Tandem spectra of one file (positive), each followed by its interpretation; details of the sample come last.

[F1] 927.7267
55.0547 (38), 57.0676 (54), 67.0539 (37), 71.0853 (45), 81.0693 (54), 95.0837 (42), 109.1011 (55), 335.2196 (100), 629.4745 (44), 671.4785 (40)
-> Ion formula probably C55H100NaO9+. RT = 3.4 min

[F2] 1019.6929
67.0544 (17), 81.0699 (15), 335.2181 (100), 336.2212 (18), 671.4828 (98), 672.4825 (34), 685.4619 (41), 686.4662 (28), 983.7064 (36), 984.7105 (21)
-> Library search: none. No formula scored well. By mass alone: 81.0699 C6H9+, 67.0544 C5H7+. RT = 3.4 min

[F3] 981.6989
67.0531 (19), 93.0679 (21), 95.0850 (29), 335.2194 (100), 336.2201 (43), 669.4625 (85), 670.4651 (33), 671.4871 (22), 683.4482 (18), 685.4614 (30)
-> Fragment formulas: 669.4625 C39H66NaO7+, 95.0850 C7H11+. Ion formula probably C57H98NaO11+. RT = 3.4 min

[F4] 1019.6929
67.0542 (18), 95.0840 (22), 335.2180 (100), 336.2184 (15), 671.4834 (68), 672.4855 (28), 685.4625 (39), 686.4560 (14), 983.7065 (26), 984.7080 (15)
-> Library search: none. No formula scored well. By mass alone: 67.0542 C5H7+. RT = 3.4 min

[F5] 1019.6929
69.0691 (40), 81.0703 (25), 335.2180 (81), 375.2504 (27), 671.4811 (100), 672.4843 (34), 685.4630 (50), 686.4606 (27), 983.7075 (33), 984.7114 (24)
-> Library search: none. No formula scored well. By mass alone: 81.0703 C6H9+, 69.0691 C5H9+. RT = 3.4 min

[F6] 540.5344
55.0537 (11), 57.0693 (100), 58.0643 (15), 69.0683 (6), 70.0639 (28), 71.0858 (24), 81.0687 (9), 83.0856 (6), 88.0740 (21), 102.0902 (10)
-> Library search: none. Ranked ion formulas (unconfirmed): C34H70NO3+ (78% of fragment height). If right, neutral C34H69NO3, [M+H]+. Under C34H70NO3+: main product ions: 88.0740 C4H10NO+, 71.0858 C5H11+, 70.0639 C4H8N+, 58.0643 C3H8N+, 57.0693 C4H9+, 55.0537 C4H7+. RT = 3.4 min

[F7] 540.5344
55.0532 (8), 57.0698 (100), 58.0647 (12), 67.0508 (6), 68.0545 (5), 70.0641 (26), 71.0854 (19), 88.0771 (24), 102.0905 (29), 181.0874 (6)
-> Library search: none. Ranked ion formulas (unconfirmed): C34H70NO3+ (64% of fragment height). If right, neutral C34H69NO3, [M+H]+. Under C34H70NO3+: main product ions: 102.0905 C5H12NO+, 71.0854 C5H11+, 70.0641 C4H8N+, 57.0698 C4H9+. RT = 3.4 min

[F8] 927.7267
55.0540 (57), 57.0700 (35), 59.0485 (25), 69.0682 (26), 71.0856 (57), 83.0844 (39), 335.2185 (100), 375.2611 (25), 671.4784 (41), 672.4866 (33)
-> Ion formula probably C57H99O9+. RT = 3.4 min

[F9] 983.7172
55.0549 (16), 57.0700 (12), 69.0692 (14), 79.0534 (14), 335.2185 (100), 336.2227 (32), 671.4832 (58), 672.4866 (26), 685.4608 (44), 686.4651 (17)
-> Assigned ions: 69.0692 C5H9+, 55.0549 C4H7+. Likely formula C57H100O11 ([M+Na]+, ion C57H100NaO11+). Class: Glycerolipids. (p = 0.95). RT = 3.5 min

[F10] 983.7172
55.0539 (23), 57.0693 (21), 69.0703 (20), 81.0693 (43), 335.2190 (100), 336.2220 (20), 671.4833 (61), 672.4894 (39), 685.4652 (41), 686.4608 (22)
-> Likely formula C57H100O11 ([M+Na]+, ion C57H100NaO11+). Class: Glycerolipids. (p = 0.95). RT = 3.5 min

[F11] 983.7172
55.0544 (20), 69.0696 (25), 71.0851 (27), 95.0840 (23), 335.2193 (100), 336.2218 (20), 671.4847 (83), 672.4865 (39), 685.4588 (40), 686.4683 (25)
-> Assigned ions: 71.0851 C5H11+, 69.0696 C5H9+, 55.0544 C4H7+. Likely formula C57H100O11 ([M+Na]+, ion C57H100NaO11+). (p = 0.94). RT = 3.5 min

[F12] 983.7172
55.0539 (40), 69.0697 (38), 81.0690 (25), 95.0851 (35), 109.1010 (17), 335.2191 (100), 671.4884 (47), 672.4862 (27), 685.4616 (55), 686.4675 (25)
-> Fragment formulas: 109.1010 C8H13+, 95.0851 C7H11+, 81.0690 C6H9+, 69.0697 C5H9+, 55.0539 C4H7+. Likely formula C57H100O11 ([M+Na]+, ion C57H100NaO11+). Class: Glycerolipids. (p = 0.93). RT = 3.5 min

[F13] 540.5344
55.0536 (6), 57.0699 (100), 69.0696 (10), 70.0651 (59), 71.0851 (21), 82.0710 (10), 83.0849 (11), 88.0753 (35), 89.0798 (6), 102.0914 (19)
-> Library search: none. Ranked ion formulas (unconfirmed): C34H70NO3+ (77% of fragment height). If right, neutral C34H69NO3, [M+H]+. Under C34H70NO3+: peaks explained: 70.0651 C4H8N+, 57.0699 C4H9+. RT = 3.5 min

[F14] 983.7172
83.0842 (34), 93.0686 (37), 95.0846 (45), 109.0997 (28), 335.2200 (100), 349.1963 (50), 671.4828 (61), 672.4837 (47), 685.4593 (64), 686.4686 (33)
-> Ion formula probably C57H100NaO11+. RT = 3.5 min

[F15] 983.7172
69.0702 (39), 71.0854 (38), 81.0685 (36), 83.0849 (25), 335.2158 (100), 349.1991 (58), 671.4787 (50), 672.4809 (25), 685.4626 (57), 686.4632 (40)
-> Ion formula probably C57H100NaO11+. RT = 3.5 min

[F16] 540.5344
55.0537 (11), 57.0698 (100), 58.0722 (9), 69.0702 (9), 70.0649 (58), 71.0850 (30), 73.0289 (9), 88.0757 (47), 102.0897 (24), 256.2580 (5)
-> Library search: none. Ranked ion formulas (unconfirmed): C34H70NO3+ (72% of fragment height). If right, neutral C34H69NO3, [M+H]+. Under C34H70NO3+: fragments: 102.0897 C5H12NO+, 88.0757 C4H10NO+, 71.0850 C5H11+, 70.0649 C4H8N+, 57.0698 C4H9+, 55.0537 C4H7+. RT = 3.5 min

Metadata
Sample origin: Antarctic bacteria
Mass spectrometer: Agilent QTOF
Medium: YES
Dataset: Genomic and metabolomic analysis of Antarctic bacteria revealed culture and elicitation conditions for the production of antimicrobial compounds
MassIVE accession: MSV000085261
